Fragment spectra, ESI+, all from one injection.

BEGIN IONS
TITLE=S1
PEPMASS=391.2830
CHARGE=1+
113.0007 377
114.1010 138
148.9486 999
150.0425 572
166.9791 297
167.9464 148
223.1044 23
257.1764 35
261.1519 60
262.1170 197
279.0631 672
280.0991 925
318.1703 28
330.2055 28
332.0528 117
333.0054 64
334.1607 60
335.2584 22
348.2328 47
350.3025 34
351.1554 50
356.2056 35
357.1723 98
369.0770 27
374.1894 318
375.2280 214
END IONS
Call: Ion formula probably C24H39O4+. A better scan would help confirm this. Some main peaks are unassigned, so the spectrum may be mixed. Observed at 30.4 min.

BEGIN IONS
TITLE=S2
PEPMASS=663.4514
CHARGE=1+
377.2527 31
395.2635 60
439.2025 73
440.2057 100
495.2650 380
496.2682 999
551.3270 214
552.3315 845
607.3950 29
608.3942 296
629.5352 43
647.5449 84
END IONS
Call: Composition C42H64O4P+; not identified further. Likely class: Organic phosphoric acids and derivatives. Observed at 30.5 min.
Annotated peaks: 439.2025 C26H32O4P+; 495.2650 C30H40O4P+; 551.3270 C34H48O4P+

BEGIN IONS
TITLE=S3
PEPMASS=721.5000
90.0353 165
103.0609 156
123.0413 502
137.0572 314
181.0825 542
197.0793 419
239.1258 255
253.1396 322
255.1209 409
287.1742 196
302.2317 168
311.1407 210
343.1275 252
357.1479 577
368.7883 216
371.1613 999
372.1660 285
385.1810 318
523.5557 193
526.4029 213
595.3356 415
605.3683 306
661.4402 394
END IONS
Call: Ranked ion formulas (unconfirmed): C40H69N2O9+ (87% of fragment height). Observed at 30.9 min.

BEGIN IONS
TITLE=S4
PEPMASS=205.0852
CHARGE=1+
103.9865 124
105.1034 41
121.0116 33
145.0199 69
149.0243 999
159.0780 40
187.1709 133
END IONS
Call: C12H13O3+; most likely C12H12O3 as [M+H]+. No structure assigned. Observed at 30.1 min.
Chance of each structure for C12H14O4 [M+H-H2O]+: Monobutyl phthalate, CCCCOC(=O)c1ccccc1C(=O)O, p=10%; not listed, p=90%
Annotated peaks: 149.0243 C8H5O3+ (loss of C4H8)

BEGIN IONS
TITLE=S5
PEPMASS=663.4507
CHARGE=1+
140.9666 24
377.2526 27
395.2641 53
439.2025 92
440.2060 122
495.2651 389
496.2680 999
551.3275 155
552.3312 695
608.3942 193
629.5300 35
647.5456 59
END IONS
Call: Composition C42H64O4P+; not identified further. Observed at 30.9 min.

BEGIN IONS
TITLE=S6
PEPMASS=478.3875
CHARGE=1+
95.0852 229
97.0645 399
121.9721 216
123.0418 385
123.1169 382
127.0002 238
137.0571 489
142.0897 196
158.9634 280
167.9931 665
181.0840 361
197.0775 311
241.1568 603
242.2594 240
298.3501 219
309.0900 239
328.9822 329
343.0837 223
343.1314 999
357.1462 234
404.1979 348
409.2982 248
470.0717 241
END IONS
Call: Ion formula probably C29H52NO4+. A better scan would help confirm this. Observed at 30.9 min.

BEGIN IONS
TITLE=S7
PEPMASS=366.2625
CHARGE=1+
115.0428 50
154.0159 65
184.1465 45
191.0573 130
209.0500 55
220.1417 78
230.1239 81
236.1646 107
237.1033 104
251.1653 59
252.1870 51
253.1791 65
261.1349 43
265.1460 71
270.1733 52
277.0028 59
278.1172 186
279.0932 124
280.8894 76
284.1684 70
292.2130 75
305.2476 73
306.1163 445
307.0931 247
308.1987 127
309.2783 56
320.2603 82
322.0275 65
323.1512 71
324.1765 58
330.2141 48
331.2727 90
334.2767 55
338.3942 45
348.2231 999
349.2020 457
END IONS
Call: Ion formula probably C21H36NO4+. A better scan would help confirm this. Some main peaks are unassigned, so the spectrum may be mixed. Observed at 30.0 min.

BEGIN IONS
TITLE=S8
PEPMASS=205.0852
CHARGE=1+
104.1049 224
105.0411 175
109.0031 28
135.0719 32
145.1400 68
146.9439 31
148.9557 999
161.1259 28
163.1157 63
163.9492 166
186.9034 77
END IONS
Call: Ion formula probably C12H13O3+. A better scan would help confirm this. Some main peaks are unassigned, so the spectrum may be mixed. Observed at 30.5 min.

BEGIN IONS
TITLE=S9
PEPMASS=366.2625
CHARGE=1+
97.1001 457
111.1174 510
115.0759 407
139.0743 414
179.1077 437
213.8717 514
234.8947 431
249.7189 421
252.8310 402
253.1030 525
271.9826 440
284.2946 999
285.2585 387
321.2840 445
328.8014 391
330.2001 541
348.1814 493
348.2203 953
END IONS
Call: Ion formula probably C21H36NO4+. A better scan would help confirm this. Observed at 30.0 min.

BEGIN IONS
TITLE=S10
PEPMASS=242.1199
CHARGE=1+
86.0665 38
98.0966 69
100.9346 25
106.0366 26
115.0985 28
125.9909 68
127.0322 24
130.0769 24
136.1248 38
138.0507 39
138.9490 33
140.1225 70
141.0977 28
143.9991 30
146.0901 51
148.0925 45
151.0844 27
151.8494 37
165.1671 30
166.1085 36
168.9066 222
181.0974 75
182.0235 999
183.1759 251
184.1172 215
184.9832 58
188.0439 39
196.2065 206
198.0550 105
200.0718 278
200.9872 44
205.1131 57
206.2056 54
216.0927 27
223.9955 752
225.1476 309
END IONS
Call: Mass differences fit C3H6 to 200.0718. By mass alone: 98.0966 C6H12N+. Observed at 30.8 min.

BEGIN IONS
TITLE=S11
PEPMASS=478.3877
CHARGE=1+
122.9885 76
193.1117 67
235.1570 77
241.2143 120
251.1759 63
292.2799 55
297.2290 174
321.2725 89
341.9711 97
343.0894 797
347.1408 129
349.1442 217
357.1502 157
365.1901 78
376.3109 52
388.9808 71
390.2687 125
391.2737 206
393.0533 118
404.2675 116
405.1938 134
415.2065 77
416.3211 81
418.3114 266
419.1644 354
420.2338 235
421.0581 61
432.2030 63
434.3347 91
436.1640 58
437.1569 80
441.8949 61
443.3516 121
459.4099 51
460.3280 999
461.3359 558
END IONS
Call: Ion formula probably C29H52NO4+. A better scan would help confirm this. Some main peaks are unassigned, so the spectrum may be mixed. Observed at 29.9 min.

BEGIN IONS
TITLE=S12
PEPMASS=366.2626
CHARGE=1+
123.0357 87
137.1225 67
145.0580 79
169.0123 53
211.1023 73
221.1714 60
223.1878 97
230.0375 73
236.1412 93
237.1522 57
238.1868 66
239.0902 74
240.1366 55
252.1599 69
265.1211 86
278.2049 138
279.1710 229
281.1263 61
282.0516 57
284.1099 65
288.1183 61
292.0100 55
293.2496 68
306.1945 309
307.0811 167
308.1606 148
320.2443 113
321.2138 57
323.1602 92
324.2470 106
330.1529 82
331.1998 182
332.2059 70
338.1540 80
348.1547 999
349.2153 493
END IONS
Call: Ion formula probably C21H36NO4+. A better scan would help confirm this. Some main peaks are unassigned, so the spectrum may be mixed. Observed at 29.7 min.

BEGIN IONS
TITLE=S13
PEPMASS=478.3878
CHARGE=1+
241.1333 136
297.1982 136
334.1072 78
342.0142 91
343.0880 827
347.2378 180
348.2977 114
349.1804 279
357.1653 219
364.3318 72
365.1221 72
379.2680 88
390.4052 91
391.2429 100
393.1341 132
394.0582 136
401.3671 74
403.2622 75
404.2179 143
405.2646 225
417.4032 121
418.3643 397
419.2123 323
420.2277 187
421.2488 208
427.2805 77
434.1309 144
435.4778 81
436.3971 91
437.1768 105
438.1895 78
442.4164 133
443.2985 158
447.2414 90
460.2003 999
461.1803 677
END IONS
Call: Ion formula probably C29H52NO4+. A better scan would help confirm this. Some main peaks are unassigned, so the spectrum may be mixed. Observed at 30.7 min.

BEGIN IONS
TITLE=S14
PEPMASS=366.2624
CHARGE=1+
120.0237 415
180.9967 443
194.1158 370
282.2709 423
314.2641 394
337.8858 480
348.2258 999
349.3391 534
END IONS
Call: Ion formula probably C21H36NO4+. A better scan would help confirm this. Observed at 30.2 min.

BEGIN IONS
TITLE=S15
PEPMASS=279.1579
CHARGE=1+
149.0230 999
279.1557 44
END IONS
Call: Ion formula probably C16H23O4+. Likely class: Benzene and substituted derivatives. Observed at 30.7 min.
Chance of each structure for C16H22O4 [M+H]+: Dibutyl phthalate, CCCCOC(=O)c1ccccc1C(=O)OCCCC, p=30%; not listed, p=70%
Annotated peaks: 149.0230 C8H5O3+

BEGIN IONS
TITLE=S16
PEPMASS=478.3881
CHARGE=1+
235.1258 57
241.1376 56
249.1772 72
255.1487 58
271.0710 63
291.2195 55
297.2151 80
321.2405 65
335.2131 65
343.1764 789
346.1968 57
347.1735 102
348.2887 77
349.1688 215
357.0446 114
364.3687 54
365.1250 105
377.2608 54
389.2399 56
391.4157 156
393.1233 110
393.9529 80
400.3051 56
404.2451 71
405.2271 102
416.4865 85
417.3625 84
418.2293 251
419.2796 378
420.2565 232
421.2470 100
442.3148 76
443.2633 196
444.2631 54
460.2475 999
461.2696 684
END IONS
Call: Ion formula probably C29H52NO4+. A better scan would help confirm this. Some main peaks are unassigned, so the spectrum may be mixed. Observed at 30.2 min.

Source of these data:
MS platform: LTQ Velos ETD
Run type: blank
Method: lipidomics LC-MS/MS positive mode
Title: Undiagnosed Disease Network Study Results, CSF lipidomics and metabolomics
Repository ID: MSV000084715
